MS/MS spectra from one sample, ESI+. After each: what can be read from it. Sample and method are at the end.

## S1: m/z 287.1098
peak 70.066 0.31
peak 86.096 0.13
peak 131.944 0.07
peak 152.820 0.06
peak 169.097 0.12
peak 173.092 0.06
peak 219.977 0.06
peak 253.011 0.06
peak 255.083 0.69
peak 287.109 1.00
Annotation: Formula candidates: C9H15N6O5+ 0.34. Precursor loses CH4O to 255.083. By mass alone: 169.097 C8H13N2O2+, 86.096 C5H12N+, 70.066 C4H8N+. RT = 0.6 min

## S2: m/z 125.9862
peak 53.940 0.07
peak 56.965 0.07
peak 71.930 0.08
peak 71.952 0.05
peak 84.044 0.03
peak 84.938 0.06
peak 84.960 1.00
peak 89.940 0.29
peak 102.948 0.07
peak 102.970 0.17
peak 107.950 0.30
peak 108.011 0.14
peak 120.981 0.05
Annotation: Reads as inorganic or metal-containing ion. RT = 0.6 min

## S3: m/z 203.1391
peak 60.045 0.31 C2H6NO+
peak 60.081 0.10 C3H10N+
peak 70.029 0.04
peak 70.065 0.10 C4H8N+
peak 73.029 0.05 C3H5O2+
peak 85.028 1.00 C4H5O2+
peak 85.065 0.07 C5H9O+
peak 86.096 0.59 C5H12N+
peak 87.055 0.19 C3H7N2O+
peak 88.039 0.06 C3H6NO2+
peak 88.087 0.07
peak 98.024 0.18 C4H4NO2+
peak 115.050 0.35 C4H7N2O2+ loss of C5H12O
peak 116.034 0.09 C4H6NO3+ loss of C5H13N
peak 116.071 0.06 C5H10NO2+ loss of C4H9NO
peak 124.076 0.08 C7H10NO+ loss of C2H9NO2
peak 125.079 0.07
peak 126.055 0.08 C6H8NO2+ loss of C3H11NO
peak 130.065 0.05
peak 131.081 0.08 C5H11N2O2+ loss of C4H8O
peak 132.102 0.10 C6H14NO2+ loss of C3H5NO
peak 138.055 0.08
peak 142.086 0.07 C7H12NO2+ loss of C2H7NO
peak 145.083 0.05
peak 157.061 0.31
peak 157.076 0.67
peak 179.990 0.08
peak 184.095 0.09
peak 185.925 0.07
Annotation: [M+H]+ of C9H18N2O3; a weak lead is Ala-Leu, CC(C)CC(NC(=O)C(C)N)C(=O)O or something close to it. Likely class: Carboxylic acids and derivatives. This scan alone may not settle the call. RT = 0.6 min.
Candidates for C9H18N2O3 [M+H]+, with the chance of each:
- Ala-Leu, CC(C)CC(NC(=O)C(C)N)C(=O)O (0.57)
- Ala-Ile, CCC(C)C(NC(=O)C(C)N)C(=O)O (0.04)
- something else (0.39)

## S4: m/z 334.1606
peak 60.045 0.40 C2H6NO+
peak 60.081 0.06 C3H10N+
peak 85.028 0.32 C4H5O2+
peak 86.096 0.82 C5H12N+
peak 87.055 0.12 C3H7N2O+
peak 88.039 0.07 C3H6NO2+
peak 115.050 0.34 C4H7N2O2+
peak 123.001 0.06
peak 131.082 0.22 C5H11N2O2+
peak 132.102 0.44 C6H14NO2+
peak 137.059 0.23 C8H9O2+
peak 157.061 1.00 C6H9N2O3+
peak 162.830 0.05
peak 175.072 0.55 C6H11N2O4+
peak 187.107 0.07 C8H15N2O3+
peak 201.123 0.06 C9H17N2O3+
peak 203.066 0.48 C7H11N2O5+
peak 229.119 0.06 C10H17N2O4+
peak 233.745 0.06
peak 247.128 0.10 C10H19N2O5+ loss of C3H5NO2
peak 280.700 0.05
Annotation: [M+H]+ of C13H23N3O7; a weak lead is Ser-Asp-Leu, CC(C)CC(NC(=O)C(CC(=O)O)NC(=O)C(N)CO)C(=O)O or something close to it. RT = 0.6 min.
Candidates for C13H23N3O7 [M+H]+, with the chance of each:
- Ser-Asp-Leu, CC(C)CC(NC(=O)C(CC(=O)O)NC(=O)C(N)CO)C(=O)O (0.23)
- Ser-Asp-Ile, CCC(C)C(NC(=O)C(CC(=O)O)NC(=O)C(N)CO)C(=O)O (0.08)
- something else (0.69)

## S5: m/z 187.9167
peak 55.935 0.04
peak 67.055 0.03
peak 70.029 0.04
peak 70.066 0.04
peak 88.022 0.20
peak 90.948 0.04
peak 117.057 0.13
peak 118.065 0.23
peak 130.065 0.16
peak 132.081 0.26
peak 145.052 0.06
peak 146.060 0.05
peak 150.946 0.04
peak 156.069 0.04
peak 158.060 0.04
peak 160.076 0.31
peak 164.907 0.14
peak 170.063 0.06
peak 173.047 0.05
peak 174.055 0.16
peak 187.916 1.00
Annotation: Reads as inorganic or metal-containing ion. This scan alone may not settle the call. RT = 0.6 min

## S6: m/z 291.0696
peak 69.098 0.05
peak 85.029 0.10 C4H5O2+
peak 159.028 1.00 C5H4N4NaO+
peak 195.935 0.06
peak 267.883 0.12
peak 268.891 0.11
Annotation: [M+Na]+ of C10H12N4O5; best candidate, uncertain: Inosine, O=c1nc[nH]c2c1ncn2C1OC(CO)C(O)C1O. Likely class: Purine nucleosides. RT = 0.6 min.
Candidates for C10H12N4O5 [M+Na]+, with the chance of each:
- Inosine, O=c1nc[nH]c2c1ncn2C1OC(CO)C(O)C1O (0.58)
- O=C1N=CN=C2C1C=NN2C1OC(CO)C(O)C1O (0.05)
- something else (0.37)

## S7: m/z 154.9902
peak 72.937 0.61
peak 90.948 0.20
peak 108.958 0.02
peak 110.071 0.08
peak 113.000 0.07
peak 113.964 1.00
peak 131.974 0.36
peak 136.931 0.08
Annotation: Reads as inorganic or metal-containing ion. RT = 0.6 min

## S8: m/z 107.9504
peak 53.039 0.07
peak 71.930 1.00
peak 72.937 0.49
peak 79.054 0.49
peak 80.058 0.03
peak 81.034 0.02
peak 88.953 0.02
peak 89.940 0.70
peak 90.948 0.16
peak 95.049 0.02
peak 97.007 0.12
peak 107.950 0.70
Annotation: Reads as inorganic or metal-containing ion. RT = 0.6 min

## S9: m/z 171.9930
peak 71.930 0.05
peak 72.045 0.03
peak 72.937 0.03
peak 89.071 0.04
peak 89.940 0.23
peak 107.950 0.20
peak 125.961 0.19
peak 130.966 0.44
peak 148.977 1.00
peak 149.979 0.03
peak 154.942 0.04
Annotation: Reads as inorganic or metal-containing ion. RT = 0.7 min

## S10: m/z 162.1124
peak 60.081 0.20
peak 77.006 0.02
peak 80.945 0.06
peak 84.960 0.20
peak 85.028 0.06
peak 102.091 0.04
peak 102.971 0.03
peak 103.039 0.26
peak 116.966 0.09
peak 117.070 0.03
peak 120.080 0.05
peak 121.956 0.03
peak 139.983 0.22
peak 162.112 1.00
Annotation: Composition C7H16NO3+; not identified further. RT = 0.8 min

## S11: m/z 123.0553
peak 53.039 0.01 C4H5+ loss of C2H2N2O
peak 64.928 0.01
peak 67.055 0.03 C5H7+ loss of CN2O
peak 78.997 0.01
peak 79.054 0.02
peak 80.050 0.15 C5H6N+ loss of HNCO
peak 81.033 0.01 C5H5O+ loss of CH2N2
peak 87.945 0.01
peak 95.049 0.06
peak 95.085 0.03
peak 96.044 0.06 C5H6NO+ loss of HCN
peak 97.008 0.04
peak 100.024 0.01
peak 105.955 0.01
peak 106.029 0.01 C6H4NO+ loss of NH3
peak 123.055 1.00 C6H7N2O+ precursor
Annotation: Likely Nicotinamide, NC(=O)c1cccnc1 (C6H6N2O, [M+H]+). Likely class: Pyridines and derivatives. RT = 0.8 min.
Candidates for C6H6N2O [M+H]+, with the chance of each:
- Nicotinamide, NC(=O)c1cccnc1 (0.90)
- something else (0.10)

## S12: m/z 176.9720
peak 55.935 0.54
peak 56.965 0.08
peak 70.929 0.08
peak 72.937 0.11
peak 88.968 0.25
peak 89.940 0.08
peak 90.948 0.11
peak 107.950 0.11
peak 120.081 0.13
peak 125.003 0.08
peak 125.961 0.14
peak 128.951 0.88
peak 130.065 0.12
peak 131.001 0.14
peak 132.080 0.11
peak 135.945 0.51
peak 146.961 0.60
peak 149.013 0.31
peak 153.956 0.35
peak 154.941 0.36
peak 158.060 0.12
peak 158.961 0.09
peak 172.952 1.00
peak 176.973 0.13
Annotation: Reads as inorganic or metal-containing ion. This scan alone may not settle the call. RT = 0.8 min

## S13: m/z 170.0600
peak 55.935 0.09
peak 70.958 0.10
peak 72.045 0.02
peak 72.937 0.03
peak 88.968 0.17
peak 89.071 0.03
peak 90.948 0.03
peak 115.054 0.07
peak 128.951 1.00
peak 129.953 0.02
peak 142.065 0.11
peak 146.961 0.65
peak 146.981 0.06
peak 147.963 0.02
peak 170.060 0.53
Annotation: Composition C11H8NO+; not identified further. Some main peaks are unassigned, so the spectrum may be mixed. RT = 0.8 min

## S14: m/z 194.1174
peak 58.066 0.15 C3H8N+
peak 107.049 0.02
peak 135.044 0.61 C8H7O2+ loss of C3H9N
peak 136.048 0.02
peak 149.060 0.02
peak 170.914 0.03
peak 188.925 0.18
peak 194.117 1.00 C11H16NO2+ precursor
Annotation: Ion C11H16NO2+, likely [M]+ of C11H16NO2; structure open. Likely class: Benzene and substituted derivatives. RT = 0.9 min.
Candidates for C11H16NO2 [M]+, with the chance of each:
- (4-carboxyphenyl)methyl-trimethylazanium, C[N+](C)(C)Cc1ccc(C(=O)O)cc1 (0.52)
- (3-carboxyphenyl)methyl-trimethylazanium, C[N+](C)(C)Cc1cccc(C(=O)O)c1 (0.03)
- something else (0.45)

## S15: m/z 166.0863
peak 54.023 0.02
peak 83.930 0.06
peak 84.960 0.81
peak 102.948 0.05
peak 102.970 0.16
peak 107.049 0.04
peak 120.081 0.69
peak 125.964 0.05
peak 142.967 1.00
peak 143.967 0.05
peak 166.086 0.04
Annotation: Composition C9H12NO2+; not identified further. Some main peaks are unassigned, so the spectrum may be mixed. RT = 1.0 min

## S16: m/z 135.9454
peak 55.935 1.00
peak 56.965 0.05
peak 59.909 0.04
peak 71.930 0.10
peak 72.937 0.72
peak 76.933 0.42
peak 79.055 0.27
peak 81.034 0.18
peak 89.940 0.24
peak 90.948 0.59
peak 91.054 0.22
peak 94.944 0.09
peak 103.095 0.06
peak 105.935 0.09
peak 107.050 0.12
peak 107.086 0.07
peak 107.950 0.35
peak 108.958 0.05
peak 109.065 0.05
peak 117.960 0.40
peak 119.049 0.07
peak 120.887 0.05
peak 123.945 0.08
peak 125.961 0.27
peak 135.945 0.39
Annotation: Reads as inorganic or metal-containing ion. RT = 1.0 min

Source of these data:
Species: Mus musculus
Instrument: Q Exactive
Run details: extract: methanol-water (1:1); sex: female; method: C18 reverse phase, positive ESI, Q Exactive; material: kidney
Study: ABX 3D Mouse Plates 17-21
MassIVE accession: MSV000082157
